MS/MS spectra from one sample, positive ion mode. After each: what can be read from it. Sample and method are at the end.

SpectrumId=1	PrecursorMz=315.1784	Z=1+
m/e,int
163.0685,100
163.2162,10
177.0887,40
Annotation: Tentative composition C12H23N6O4+. This ion alone may not settle the call. RT 2.3 min.
Fragment ions: 177.0887: C9H11N3O+•

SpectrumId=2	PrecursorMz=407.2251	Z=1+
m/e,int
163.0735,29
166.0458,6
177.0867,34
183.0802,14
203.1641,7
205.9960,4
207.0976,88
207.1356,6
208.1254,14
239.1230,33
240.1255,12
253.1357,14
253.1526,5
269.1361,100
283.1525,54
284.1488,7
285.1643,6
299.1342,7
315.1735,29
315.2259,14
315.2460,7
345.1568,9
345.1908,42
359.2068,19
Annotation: Tentative composition C15H31N6O7+. RT 2.6 min.
Fragment ions: 166.0458: C3H8N3O5+ | 203.1641: C11H23O3+ | 207.1356: C9H15N6+ | 239.1230: C8H19N2O6+ | 283.1525: C13H21N3O4+• | 299.1342: C12H19N4O5+
Candidates for C15H30N6O7 [M+H]+, with the chance of each: 26% COCOCN(COC)c1nc(N(CO)COC)nc(N(COC)COC)n1 | 74% not listed

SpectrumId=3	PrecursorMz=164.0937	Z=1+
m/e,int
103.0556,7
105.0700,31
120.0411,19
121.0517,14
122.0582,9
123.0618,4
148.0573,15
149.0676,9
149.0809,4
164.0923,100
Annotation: The ion is C7H10N5+. This scan alone may not settle the call. RT 0.6 min.

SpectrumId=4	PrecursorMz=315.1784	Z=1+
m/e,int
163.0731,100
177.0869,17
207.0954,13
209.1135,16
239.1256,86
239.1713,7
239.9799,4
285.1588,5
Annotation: Tentative composition C12H23N6O4+. This ion alone may not settle the call. RT 2.4 min.
Fragment ions: 163.0731: C6H7N6+ | 177.0869: C6H13N2O4+ | 209.1135: C8H13N6O+ | 239.1256: C9H15N6O2+ loss of C3H8O2

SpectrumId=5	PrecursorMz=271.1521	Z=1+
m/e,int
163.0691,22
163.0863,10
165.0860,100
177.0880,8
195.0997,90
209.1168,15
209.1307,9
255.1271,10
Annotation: Tentative composition C10H19N6O3+. This ion alone may not settle the call. RT 1.9 min.
Fragment ions: 177.0880: C7H9N6+ loss of C3H10O3

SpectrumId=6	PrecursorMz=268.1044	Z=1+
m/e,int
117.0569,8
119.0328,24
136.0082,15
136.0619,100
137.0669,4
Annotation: [M+H]+ of C10H13N5O4, probably Adenosine, Nc1ncnc2c1ncn2C1OC(CO)C(O)C1O. RT 0.3 min.
Fragment ions: 119.0328: C4H7O4+ | 136.0619: C5H6N5+ protonated adenine
Candidates for C10H13N5O4 [M+H]+, with the chance of each: 74% Adenosine, Nc1ncnc2c1ncn2C1OC(CO)C(O)C1O | 26% not listed

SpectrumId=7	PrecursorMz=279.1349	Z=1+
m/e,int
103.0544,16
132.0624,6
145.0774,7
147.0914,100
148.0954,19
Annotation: [M+H]+ of C14H18N2O4, probably alpha-ribazole, Cc1cc2ncn(C3OC(CO)C(O)C3O)c2cc1C. Likely class: Nucleoside and nucleotide analogues. RT 1.6 min.
Fragment ions: 103.0544: C8H7+ | 147.0914: C9H11N2+ (*n1cnc2cc(C)c(C)cc21)
Candidates for C14H18N2O4 [M+H]+, with the chance of each: 79% alpha-ribazole, Cc1cc2ncn(C3OC(CO)C(O)C3O)c2cc1C | 21% not listed

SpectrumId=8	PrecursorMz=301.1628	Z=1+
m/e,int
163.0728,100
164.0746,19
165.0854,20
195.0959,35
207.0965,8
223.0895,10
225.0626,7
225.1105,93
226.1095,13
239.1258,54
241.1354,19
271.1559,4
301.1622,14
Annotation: C11H21N6O4+; most likely C11H20N6O4 as [M+H]+. No structure assigned. RT 2.1 min.
Fragment ions: 163.0728: C6H7N6+ | 301.1622: C11H21N6O4+ (precursor)
Candidates, with the chance of each: 18% COCNc1nc(N(CO)COC)nc(N(CO)COC)n1 as [M+H-H2O]+ | 7% COCNc1nc(NC(C)=O)nc(N(COC)COC)n1 as [M+H]+ | 6% COCN(CO)c1nc(NCO)nc(N(COC)COC)n1 as [M+H-H2O]+ | 4% COCNc1nc(N(C)COC)nc(N(C=O)COC)n1 as [M+H]+ | 65% not listed

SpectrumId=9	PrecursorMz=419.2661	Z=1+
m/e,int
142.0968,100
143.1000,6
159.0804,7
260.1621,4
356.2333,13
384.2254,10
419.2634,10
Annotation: C22H35N4O4+; most likely C22H34N4O4 as [M+H]+. No structure assigned. RT 2.7 min.
Fragment ions: 142.0968: C6H12N3O+ | 159.0804: C11H11O+ | 356.2333: C21H30N3O2+ loss of CH5NO2 | 384.2254: C22H30N3O3+ loss of H2O + NH3 | 419.2634: C22H35N4O4+ (precursor)

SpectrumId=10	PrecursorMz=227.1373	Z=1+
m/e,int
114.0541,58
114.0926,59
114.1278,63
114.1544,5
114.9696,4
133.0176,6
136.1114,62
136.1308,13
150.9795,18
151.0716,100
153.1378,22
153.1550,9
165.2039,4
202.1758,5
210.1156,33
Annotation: By mass alone: 153.1378 C9H17N2+, 136.1114 C9H14N+, 114.1278 C7H16N+. RT 1.5 min.

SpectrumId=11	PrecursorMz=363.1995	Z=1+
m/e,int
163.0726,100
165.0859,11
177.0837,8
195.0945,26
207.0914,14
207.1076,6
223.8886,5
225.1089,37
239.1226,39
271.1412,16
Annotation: C13H27N6O6+; most likely C13H26N6O6 as [M+H]+. No structure assigned. This scan alone may not settle the call. RT 2.3 min.
Fragment ions: 163.0726: C6H7N6+ | 165.0859: C5H13N2O4+ | 207.1076: C6H15N4O4+ | 225.1089: C7H17N2O6+ | 239.1226: C8H19N2O6+ | 271.1412: C11H19N4O4+ loss of C2H8N2O2
Candidates for C13H26N6O6 [M+H]+, with the chance of each: 38% COCN(CO)c1nc(N(CO)COC)nc(N(COC)COC)n1 | 17% COCN(COC)c1nc(N(CO)CO)nc(N(COC)COC)n1 | 3% COCN(CO)c1nc(N(COC)COC)nc(N(CO)C(C)O)n1 | 42% not listed

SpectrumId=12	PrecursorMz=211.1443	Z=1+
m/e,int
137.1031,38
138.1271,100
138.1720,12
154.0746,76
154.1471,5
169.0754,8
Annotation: [M+H]+ of C11H18N2O2; a weak lead is Cyclo(proline-leucine), CC(C)CC1NC(=O)C2CCCN2C1=O or something close to it. RT 1.7 min.
Fragment ions: 138.1271: C9H16N+ loss of C2H3NO2 | 154.0746: C7H10N2O2+•
Candidates for C11H18N2O2 [M+H]+, with the chance of each: 49% Cyclo(proline-leucine), CC(C)CC1NC(=O)C2CCCN2C1=O | 51% not listed

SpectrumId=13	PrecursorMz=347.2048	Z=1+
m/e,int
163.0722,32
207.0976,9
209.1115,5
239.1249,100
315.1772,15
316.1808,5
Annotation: [M+H]+ of C13H26N6O5; best candidate, uncertain: COCNc1nc(N(COC)COC)nc(N(COC)COC)n1. Likely class: Triazines. RT 2.4 min.
Fragment ions: 207.0976: C7H15N2O5+ | 239.1249: C11H17N3O3+• | 315.1772: C12H23N6O4+ loss of CH4O
Candidates for C13H26N6O5 [M+H]+, with the chance of each: 67% COCNc1nc(N(COC)COC)nc(N(COC)COC)n1 | 33% not listed

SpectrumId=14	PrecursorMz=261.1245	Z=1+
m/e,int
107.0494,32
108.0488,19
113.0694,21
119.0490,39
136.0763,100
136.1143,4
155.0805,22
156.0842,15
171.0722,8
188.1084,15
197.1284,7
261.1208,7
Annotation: [M+H]+ of C14H16N2O3; probably cyclo(tyrosyl-prolyl), O=C1NC(Cc2ccc(O)cc2)C(=O)N2CCCC12 or a near isomer. Likely class: Carboxylic acids and derivatives. RT 1.5 min.
Fragment ions: 107.0494: C7H7O+ | 119.0490: C8H7O+ | 136.0763: C8H10NO+ | 155.0805: C7H11N2O2+ | 261.1208: C14H17N2O3+ (precursor)
Candidates for C14H16N2O3 [M+H]+, with the chance of each: 79% cyclo(tyrosyl-prolyl), O=C1NC(Cc2ccc(O)cc2)C(=O)N2CCCC12 | 21% not listed

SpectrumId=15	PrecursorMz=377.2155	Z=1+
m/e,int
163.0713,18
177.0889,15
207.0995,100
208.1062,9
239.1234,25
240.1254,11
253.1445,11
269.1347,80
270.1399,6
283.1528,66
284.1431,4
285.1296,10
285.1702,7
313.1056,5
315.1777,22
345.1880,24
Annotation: [M+H]+ of C14H28N6O6, probably COCN(CO)c1nc(N(COC)COC)nc(N(COC)COC)n1. Likely class: Organonitrogen compounds. RT 2.4 min.
Fragment ions: 177.0889: C7H9N6+ | 207.0995: C8H11N6O+ | 239.1234: C8H19N2O6+ | 269.1347: C12H19N3O4+• | 285.1296: C12H19N3O5+• | 315.1777: C12H23N6O4+ loss of C2H6O2 | 345.1880: C13H25N6O5+ loss of CH4O
Candidates for C14H28N6O6 [M+H]+, with the chance of each: 76% COCN(CO)c1nc(N(COC)COC)nc(N(COC)COC)n1 | 5% COCN(COC)c1nc(N(COC)COC)nc(N(COC)OC)n1 | 19% not listed

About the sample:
Sample origin: Salinispora pacifica
Acquired on: 6520 Quadrupole Time-of-Flight LC/MS
Setting: isolation site: Hawaii
Strain: CNT_855
Medium: A1 medium
Extract: ethyl acetate
Time: day 12
Project: Salinispora chemotyping project
Repository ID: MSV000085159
